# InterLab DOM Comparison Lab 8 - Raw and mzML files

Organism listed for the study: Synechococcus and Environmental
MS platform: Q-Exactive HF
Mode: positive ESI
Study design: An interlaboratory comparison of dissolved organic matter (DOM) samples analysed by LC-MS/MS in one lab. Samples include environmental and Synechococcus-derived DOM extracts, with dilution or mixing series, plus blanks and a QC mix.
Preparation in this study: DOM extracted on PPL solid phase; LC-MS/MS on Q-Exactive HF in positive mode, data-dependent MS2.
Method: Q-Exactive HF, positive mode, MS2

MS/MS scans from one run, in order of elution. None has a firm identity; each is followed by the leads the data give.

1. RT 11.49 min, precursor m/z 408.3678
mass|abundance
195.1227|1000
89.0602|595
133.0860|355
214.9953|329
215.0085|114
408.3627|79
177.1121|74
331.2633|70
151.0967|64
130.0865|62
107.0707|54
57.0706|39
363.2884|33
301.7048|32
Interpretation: C22H50NO5+; most likely C22H46O5 as [M+NH4]+. No structure assigned. Class: Organooxygen compounds. Estimated probability 0.81.
Annotated peaks: 107.0707: C4H11O3+; 151.0967: C6H15O4+; 195.1227: C8H19O5+
Chance of each structure for C22H46O5 [M+NH4]+: 2-[2-[2-(2-tetradecoxyethoxy)ethoxy]ethoxy]ethanol, CCCCCCCCCCCCCCOCCOCCOCCOCCO, p=30%; CCCCCCCCCCCCC(C)OCCOCCOCCOCCO (in silico), p=3%; something else, p=67%

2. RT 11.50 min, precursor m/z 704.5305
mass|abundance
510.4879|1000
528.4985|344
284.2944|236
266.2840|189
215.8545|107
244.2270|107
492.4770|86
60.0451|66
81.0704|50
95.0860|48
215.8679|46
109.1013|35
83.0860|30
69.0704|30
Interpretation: Tentatively Alpha-Galactouronosylceramide II, CCCCCCCCCCCCCCCC(O)C(COC1OC(C(=O)O)C(O)C(O)C1O)NC(=O)C(O)CCCCCCCCCCCC or a related isomer (C38H73NO10, [M+H]+). Class: Sphingolipids. Estimated probability 0.70.
Annotated peaks: 60.0451: C2H6NO+; 81.0704: C6H9+; 95.0860: C7H11+; 244.2270: C14H30NO2+; 266.2840: C18H36N+; 284.2944: C18H38NO+; 492.4770: C32H62NO2+; 510.4879: C32H64NO3+ (loss of C6H10O7); 528.4985: C32H66NO4+ (loss of C6H8O6)
Chance of each structure for C38H73NO10 [M+H]+: Alpha-Galactouronosylceramide II, CCCCCCCCCCCCCCCC(O)C(COC1OC(C(=O)O)C(O)C(O)C1O)NC(=O)C(O)CCCCCCCCCCCC, p=70%; something else, p=30%

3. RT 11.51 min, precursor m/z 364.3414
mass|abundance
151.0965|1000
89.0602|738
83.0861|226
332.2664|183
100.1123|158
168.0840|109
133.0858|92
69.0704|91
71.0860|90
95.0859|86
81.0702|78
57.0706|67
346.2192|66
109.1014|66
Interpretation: C20H46NO4+; most likely C20H42O4 as [M+NH4]+. No structure assigned. Estimated probability 0.81.
Annotated peaks: 57.0706: C4H9+; 69.0704: C5H9+; 71.0860: C5H11+; 81.0702: C6H9+; 83.0861: C6H11+; 95.0859: C7H11+; 109.1014: C8H13+; 151.0965: C6H15O4+
Chance of each structure for C20H42O4 [M+NH4]+: 2-[2-(2-tetradecoxyethoxy)ethoxy]ethanol, CCCCCCCCCCCCCCOCCOCCOCCO, p=47%; something else, p=53%

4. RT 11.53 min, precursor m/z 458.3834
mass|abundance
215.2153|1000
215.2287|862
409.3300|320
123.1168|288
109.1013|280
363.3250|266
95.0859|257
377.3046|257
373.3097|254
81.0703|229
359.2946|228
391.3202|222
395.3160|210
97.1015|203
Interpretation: Tentative composition C26H52NO5+. A better scan would help confirm this.

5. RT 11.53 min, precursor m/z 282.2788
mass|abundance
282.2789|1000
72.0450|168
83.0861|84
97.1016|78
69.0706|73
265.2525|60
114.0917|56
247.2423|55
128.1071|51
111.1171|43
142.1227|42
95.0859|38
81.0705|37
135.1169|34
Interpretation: A weak lead: FA 16:1 amide of dimethylamine, C18H35NO, [M+H]+. Estimated probability 0.59.
Annotated peaks: 69.0706: C5H9+; 72.0450: C3H6NO+; 81.0705: C6H9+; 83.0861: C6H11+ (loss of C12H25NO); 95.0859: C7H11+ (loss of C11H25NO); 97.1016: C7H13+ (loss of C11H23NO); 111.1171: C8H15+ (loss of C10H21NO); 114.0917: C6H12NO+ (loss of C12H24); 128.1071: C7H14NO+ (loss of C11H22); 135.1169: C10H15+ (loss of C8H21NO); 142.1227: C8H16NO+ (loss of C10H20); 247.2423: C18H31+ (loss of H2O + NH3); 265.2525: C18H33O+ (loss of NH3); 282.2789: precursor

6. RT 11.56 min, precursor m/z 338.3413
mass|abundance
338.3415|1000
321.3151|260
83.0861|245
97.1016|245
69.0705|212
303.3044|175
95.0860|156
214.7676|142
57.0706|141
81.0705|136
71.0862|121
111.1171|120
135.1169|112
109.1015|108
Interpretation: C22H44NO+; most likely C22H43NO as [M+H]+. No structure assigned. Estimated probability 0.95.
Annotated peaks: 57.0706: C4H9+; 69.0705: C5H9+; 71.0862: C5H11+; 81.0705: C6H9+; 83.0861: C6H11+; 95.0860: C7H11+; 97.1016: C7H13+; 109.1015: C8H13+; 111.1171: C8H15+; 135.1169: C10H15+; 303.3044: C22H39+ (loss of H2O + NH3); 321.3151: C22H41O+ (loss of NH3); 338.3415: precursor

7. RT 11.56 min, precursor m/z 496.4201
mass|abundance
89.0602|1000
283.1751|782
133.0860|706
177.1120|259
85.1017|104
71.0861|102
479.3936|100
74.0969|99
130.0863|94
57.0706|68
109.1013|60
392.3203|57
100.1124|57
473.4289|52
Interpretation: C26H58NO7+; most likely C26H54O7 as [M+NH4]+. No structure assigned. Estimated probability 0.88.
Annotated peaks: 57.0706: C4H9+; 71.0861: C5H11+; 85.1017: C6H13+; 109.1013: C8H13+; 283.1751: C12H27O7+
Chance of each structure for C26H54O7 [M+NH4]+: 3,6,9,12,15,18-Hexaoxadotriacontan-1-ol, CCCCCCCCCCCCCCOCCOCCOCCOCCOCCOCCO, p=30%; CCCCCCCCCCCCC(C)OCCOCCOCCOCCOCCOCCO (in silico), p=7%; something else, p=63%

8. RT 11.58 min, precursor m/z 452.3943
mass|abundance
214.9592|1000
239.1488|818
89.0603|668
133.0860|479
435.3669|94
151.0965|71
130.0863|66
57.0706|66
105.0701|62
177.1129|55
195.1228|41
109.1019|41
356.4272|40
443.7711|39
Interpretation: C24H54NO6+; most likely C24H50O6 as [M+NH4]+. No structure assigned. Class: Organooxygen compounds. Estimated probability 0.91.
Annotated peaks: 57.0706: C4H9+; 105.0701: C8H9+; 109.1019: C8H13+; 151.0965: C6H15O4+; 195.1228: C8H19O5+; 239.1488: C10H23O6+
Chance of each structure for C24H50O6 [M+NH4]+: CCCCCCCCCCCCCCOCCOCCOCCOCCOCCO, p=30%; CCCCCCCCCCCCC(C)OCCOCCOCCOCCOCCO (in silico), p=6%; CCCCCCCCCCCC(CC)OCCOCCOCCOCCOCCO (in silico), p=3%; something else, p=61%

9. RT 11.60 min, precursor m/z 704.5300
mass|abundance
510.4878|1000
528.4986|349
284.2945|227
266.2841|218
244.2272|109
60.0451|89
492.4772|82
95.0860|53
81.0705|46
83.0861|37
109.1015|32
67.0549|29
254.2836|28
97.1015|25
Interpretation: Tentatively Alpha-Galactouronosylceramide II, CCCCCCCCCCCCCCCC(O)C(COC1OC(C(=O)O)C(O)C(O)C1O)NC(=O)C(O)CCCCCCCCCCCC or a related isomer (C38H73NO10, [M+H]+). Class: Sphingolipids. Estimated probability 0.70.
Annotated peaks: 60.0451: C2H6NO+; 81.0705: C6H9+; 95.0860: C7H11+; 244.2272: C14H30NO2+; 266.2841: C18H36N+; 284.2945: C18H38NO+; 492.4772: C32H62NO2+; 510.4878: C32H64NO3+ (loss of C6H10O7); 528.4986: C32H66NO4+ (loss of C6H8O6)
Chance of each structure for C38H73NO10 [M+H]+: Alpha-Galactouronosylceramide II, CCCCCCCCCCCCCCCC(O)C(COC1OC(C(=O)O)C(O)C(O)C1O)NC(=O)C(O)CCCCCCCCCCCC, p=70%; something else, p=30%

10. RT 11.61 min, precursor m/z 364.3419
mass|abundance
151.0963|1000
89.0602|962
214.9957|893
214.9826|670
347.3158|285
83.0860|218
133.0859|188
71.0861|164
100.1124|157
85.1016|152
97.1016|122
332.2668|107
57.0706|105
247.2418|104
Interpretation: C20H46NO4+; most likely C20H42O4 as [M+NH4]+. No structure assigned. Estimated probability 0.74.
Annotated peaks: 57.0706: C4H9+; 71.0861: C5H11+; 83.0860: C6H11+; 85.1016: C6H13+; 97.1016: C7H13+; 151.0963: C6H15O4+; 247.2418: C18H31+ (loss of C2H15NO4); 347.3158: C20H43O4+ (loss of NH3)
Chance of each structure for C20H42O4 [M+NH4]+: 2-[2-(2-tetradecoxyethoxy)ethoxy]ethanol, CCCCCCCCCCCCCCOCCOCCOCCO, p=38%; 2-[2-(2-tetradecan-7-yloxyethoxy)ethoxy]ethanol, CCCCCCCC(CCCCCC)OCCOCCOCCO, p=6%; 2-[2-(2-tetradecan-4-yloxyethoxy)ethoxy]ethanol, CCCCCCCCCCC(CCC)OCCOCCOCCO, p=4%; 2-[2-(2-tetradecan-5-yloxyethoxy)ethoxy]ethanol, CCCCCCCCCC(CCCC)OCCOCCOCCO, p=4%; something else, p=48%

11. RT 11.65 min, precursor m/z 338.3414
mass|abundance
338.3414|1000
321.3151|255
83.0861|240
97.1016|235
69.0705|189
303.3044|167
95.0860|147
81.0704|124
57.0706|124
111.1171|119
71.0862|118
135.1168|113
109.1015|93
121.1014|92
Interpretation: C22H44NO+; most likely C22H43NO as [M+H]+. No structure assigned. Class: Fatty Acyls. Estimated probability 0.96.
Annotated peaks: 57.0706: C4H9+; 69.0705: C5H9+; 71.0862: C5H11+; 81.0704: C6H9+; 83.0861: C6H11+; 95.0860: C7H11+; 97.1016: C7H13+; 109.1015: C8H13+; 111.1171: C8H15+; 121.1014: C9H13+; 135.1168: C10H15+; 303.3044: C22H39+ (loss of H2O + NH3); 321.3151: C22H41O+ (loss of NH3); 338.3414: precursor

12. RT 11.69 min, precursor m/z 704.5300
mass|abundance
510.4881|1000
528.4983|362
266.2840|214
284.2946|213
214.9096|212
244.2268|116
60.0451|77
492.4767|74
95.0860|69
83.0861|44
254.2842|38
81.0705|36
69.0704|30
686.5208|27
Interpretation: Tentatively Alpha-Galactouronosylceramide II, CCCCCCCCCCCCCCCC(O)C(COC1OC(C(=O)O)C(O)C(O)C1O)NC(=O)C(O)CCCCCCCCCCCC or a related isomer (C38H73NO10, [M+H]+). Class: Sphingolipids. Estimated probability 0.70.
Annotated peaks: 60.0451: C2H6NO+; 83.0861: C6H11+; 95.0860: C7H11+; 244.2268: C14H30NO2+; 266.2840: C18H36N+; 284.2946: C18H38NO+; 510.4881: C32H64NO3+ (loss of C6H10O7); 528.4983: C32H66NO4+ (loss of C6H8O6)
Chance of each structure for C38H73NO10 [M+H]+: Alpha-Galactouronosylceramide II, CCCCCCCCCCCCCCCC(O)C(COC1OC(C(=O)O)C(O)C(O)C1O)NC(=O)C(O)CCCCCCCCCCCC, p=70%; something else, p=30%

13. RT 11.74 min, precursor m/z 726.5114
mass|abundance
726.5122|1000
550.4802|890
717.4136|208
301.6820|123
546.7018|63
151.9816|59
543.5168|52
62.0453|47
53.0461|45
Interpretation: Tentatively Alpha-Galactouronosylceramide II, CCCCCCCCCCCCCCCC(O)C(COC1OC(C(=O)O)C(O)C(O)C1O)NC(=O)C(O)CCCCCCCCCCCC or a related isomer (C38H73NO10, [M+Na]+). This ion alone may not settle the call. Estimated probability 0.64.
Annotated peaks: 550.4802: C32H65NNaO4+ (loss of C6H8O6); 726.5122: precursor

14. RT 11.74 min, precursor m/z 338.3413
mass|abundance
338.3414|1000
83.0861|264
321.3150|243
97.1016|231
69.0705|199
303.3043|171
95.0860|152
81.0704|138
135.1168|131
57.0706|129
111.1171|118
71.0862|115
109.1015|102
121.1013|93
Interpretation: C22H44NO+; most likely C22H43NO as [M+H]+. No structure assigned. Estimated probability 0.95.
Annotated peaks: 57.0706: C4H9+; 69.0705: C5H9+; 71.0862: C5H11+; 81.0704: C6H9+; 83.0861: C6H11+; 95.0860: C7H11+; 97.1016: C7H13+; 109.1015: C8H13+; 111.1171: C8H15+; 121.1013: C9H13+; 135.1168: C10H15+; 303.3043: C22H39+ (loss of H2O + NH3); 321.3150: C22H41O+ (loss of NH3); 338.3414: precursor

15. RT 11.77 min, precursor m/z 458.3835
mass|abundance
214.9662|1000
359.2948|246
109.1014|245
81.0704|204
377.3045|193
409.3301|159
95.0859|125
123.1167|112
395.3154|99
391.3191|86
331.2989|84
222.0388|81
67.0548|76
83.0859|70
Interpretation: Tentative composition C26H52NO5+.

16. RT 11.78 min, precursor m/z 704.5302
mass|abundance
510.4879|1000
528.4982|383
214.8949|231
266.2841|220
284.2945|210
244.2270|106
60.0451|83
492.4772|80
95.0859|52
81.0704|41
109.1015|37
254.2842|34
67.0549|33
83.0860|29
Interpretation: Tentatively Alpha-Galactouronosylceramide II, CCCCCCCCCCCCCCCC(O)C(COC1OC(C(=O)O)C(O)C(O)C1O)NC(=O)C(O)CCCCCCCCCCCC or a related isomer (C38H73NO10, [M+H]+). Class: Sphingolipids. Estimated probability 0.69.
Annotated peaks: 60.0451: C2H6NO+; 81.0704: C6H9+; 95.0859: C7H11+; 244.2270: C14H30NO2+; 266.2841: C18H36N+; 284.2945: C18H38NO+; 492.4772: C32H62NO2+; 510.4879: C32H64NO3+ (loss of C6H10O7); 528.4982: C32H66NO4+ (loss of C6H8O6)
Chance of each structure for C38H73NO10 [M+H]+: Alpha-Galactouronosylceramide II, CCCCCCCCCCCCCCCC(O)C(COC1OC(C(=O)O)C(O)C(O)C1O)NC(=O)C(O)CCCCCCCCCCCC, p=69%; something else, p=31%

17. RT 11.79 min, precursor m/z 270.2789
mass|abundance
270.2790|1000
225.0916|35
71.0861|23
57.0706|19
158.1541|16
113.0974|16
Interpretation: C17H36NO+; most likely C17H35NO as [M+H]+. No structure assigned. Estimated probability 0.75.
Annotated peaks: 57.0706: C4H9+; 71.0861: C5H11+ (loss of C12H25NO); 158.1541: C9H20NO+ (loss of C8H16); 270.2790: precursor
Chance of each structure for C17H35NO [M+H]+: 7-methyl-N-octyloctanamide, CCCCCCCCNC(=O)CCCCCC(C)C, p=9%; Capsi-amide, CC(=O)NCCCCCCCCCCCCC(C)C, p=8%; N-octylnonanamide, CCCCCCCCNC(=O)CCCCCCCC, p=6%; something else, p=77%

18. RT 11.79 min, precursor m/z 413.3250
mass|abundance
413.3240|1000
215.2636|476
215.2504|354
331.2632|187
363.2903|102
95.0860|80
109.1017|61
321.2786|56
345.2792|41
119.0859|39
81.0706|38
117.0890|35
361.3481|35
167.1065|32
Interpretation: Fragments with one fitting formula: 119.0859 C9H11+, 109.1017 C8H13+, 95.0860 C7H11+.

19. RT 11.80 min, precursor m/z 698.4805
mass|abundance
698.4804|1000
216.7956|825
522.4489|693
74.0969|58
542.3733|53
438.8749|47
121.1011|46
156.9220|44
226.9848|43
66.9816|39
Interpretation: Composition C36H69NNaO10+; not identified further. This ion alone may not settle the call.

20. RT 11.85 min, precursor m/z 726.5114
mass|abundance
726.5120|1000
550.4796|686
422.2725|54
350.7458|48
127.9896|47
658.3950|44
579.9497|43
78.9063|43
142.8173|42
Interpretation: Tentative composition C38H73NNaO10+. A better scan would help confirm this.

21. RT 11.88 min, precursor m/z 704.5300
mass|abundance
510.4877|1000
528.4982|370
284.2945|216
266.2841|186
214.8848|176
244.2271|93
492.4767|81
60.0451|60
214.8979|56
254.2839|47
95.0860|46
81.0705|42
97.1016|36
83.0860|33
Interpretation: Tentatively Alpha-Galactouronosylceramide II, CCCCCCCCCCCCCCCC(O)C(COC1OC(C(=O)O)C(O)C(O)C1O)NC(=O)C(O)CCCCCCCCCCCC or a related isomer (C38H73NO10, [M+H]+). Estimated probability 0.70.
Annotated peaks: 60.0451: C2H6NO+; 81.0705: C6H9+; 95.0860: C7H11+; 244.2271: C14H30NO2+; 254.2839: C17H36N+; 266.2841: C18H36N+; 284.2945: C18H38NO+; 510.4877: C32H64NO3+ (loss of C6H10O7); 528.4982: C32H66NO4+ (loss of C6H8O6)
Chance of each structure for C38H73NO10 [M+H]+: Alpha-Galactouronosylceramide II, CCCCCCCCCCCCCCCC(O)C(COC1OC(C(=O)O)C(O)C(O)C1O)NC(=O)C(O)CCCCCCCCCCCC, p=70%; something else, p=30%

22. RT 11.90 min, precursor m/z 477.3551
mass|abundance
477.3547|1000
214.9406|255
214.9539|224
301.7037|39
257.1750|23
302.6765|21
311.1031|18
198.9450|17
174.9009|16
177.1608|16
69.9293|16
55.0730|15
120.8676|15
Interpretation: Tentative composition C27H50NaO5+. This ion alone may not settle the call.

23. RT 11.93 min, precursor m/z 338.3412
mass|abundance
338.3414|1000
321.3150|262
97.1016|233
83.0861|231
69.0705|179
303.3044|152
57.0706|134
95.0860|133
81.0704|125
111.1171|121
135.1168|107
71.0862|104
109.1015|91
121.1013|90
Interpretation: C22H44NO+; most likely C22H43NO as [M+H]+. No structure assigned. Class: Fatty Acyls. Estimated probability 0.96.
Annotated peaks: 57.0706: C4H9+; 69.0705: C5H9+; 71.0862: C5H11+; 81.0704: C6H9+; 83.0861: C6H11+; 95.0860: C7H11+; 97.1016: C7H13+; 109.1015: C8H13+; 111.1171: C8H15+; 121.1013: C9H13+; 135.1168: C10H15+; 303.3044: C22H39+ (loss of H2O + NH3); 321.3150: C22H41O+ (loss of NH3); 338.3414: precursor

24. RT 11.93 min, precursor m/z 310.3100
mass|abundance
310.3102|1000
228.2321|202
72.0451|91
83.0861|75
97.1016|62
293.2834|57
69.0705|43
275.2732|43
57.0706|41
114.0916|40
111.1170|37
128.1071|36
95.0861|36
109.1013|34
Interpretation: A weak lead: FA 20:1 amide, C20H39NO, [M+H]+. Estimated probability 0.51.
Annotated peaks: 57.0706: C4H9+; 69.0705: C5H9+; 72.0451: C3H6NO+; 83.0861: C6H11+; 95.0861: C7H11+; 97.1016: C7H13+; 109.1013: C8H13+; 111.1170: C8H15+ (loss of C12H25NO); 114.0916: C6H12NO+ (loss of C14H28); 128.1071: C7H14NO+ (loss of C13H26); 228.2321: C14H30NO+ (loss of C6H10); 275.2732: C20H35+ (loss of H2O + NH3); 310.3102: precursor

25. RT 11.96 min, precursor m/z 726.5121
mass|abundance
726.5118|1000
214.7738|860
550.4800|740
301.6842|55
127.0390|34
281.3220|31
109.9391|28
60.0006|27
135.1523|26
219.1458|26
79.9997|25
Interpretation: Tentative composition C38H73NNaO10+. A better scan would help confirm this.

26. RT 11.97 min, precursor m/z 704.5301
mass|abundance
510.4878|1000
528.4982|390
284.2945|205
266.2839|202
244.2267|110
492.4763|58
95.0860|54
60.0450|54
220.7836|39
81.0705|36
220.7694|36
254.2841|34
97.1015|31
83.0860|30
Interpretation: Tentatively Alpha-Galactouronosylceramide II, CCCCCCCCCCCCCCCC(O)C(COC1OC(C(=O)O)C(O)C(O)C1O)NC(=O)C(O)CCCCCCCCCCCC or a related isomer (C38H73NO10, [M+H]+). Class: Sphingolipids. Estimated probability 0.70.
Annotated peaks: 60.0450: C2H6NO+; 95.0860: C7H11+; 244.2267: C14H30NO2+; 266.2839: C18H36N+; 284.2945: C18H38NO+; 510.4878: C32H64NO3+ (loss of C6H10O7); 528.4982: C32H66NO4+ (loss of C6H8O6)
Chance of each structure for C38H73NO10 [M+H]+: Alpha-Galactouronosylceramide II, CCCCCCCCCCCCCCCC(O)C(COC1OC(C(=O)O)C(O)C(O)C1O)NC(=O)C(O)CCCCCCCCCCCC, p=70%; something else, p=30%

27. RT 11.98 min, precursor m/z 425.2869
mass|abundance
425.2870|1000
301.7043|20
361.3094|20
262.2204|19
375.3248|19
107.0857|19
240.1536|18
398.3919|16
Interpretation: Tentative composition C22H42NaO6+. This ion alone may not settle the call.

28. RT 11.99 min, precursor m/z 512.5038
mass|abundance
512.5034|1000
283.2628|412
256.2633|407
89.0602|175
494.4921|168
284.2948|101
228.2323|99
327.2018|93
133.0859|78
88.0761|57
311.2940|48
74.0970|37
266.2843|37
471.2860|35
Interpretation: Tentative composition C32H66NO3+. May be an in-source fragment. Estimated probability 0.84.
Annotated peaks: 74.0970: C4H12N+; 88.0761: C4H10NO+; 228.2323: C14H30NO+; 256.2633: C16H34NO+; 266.2843: C18H36N+; 283.2628: C18H35O2+; 284.2948: C18H38NO+; 512.5034: precursor

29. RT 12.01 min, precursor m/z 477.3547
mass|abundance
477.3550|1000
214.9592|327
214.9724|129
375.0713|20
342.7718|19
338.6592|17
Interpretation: Tentative composition C27H50NaO5+. This ion alone may not settle the call.
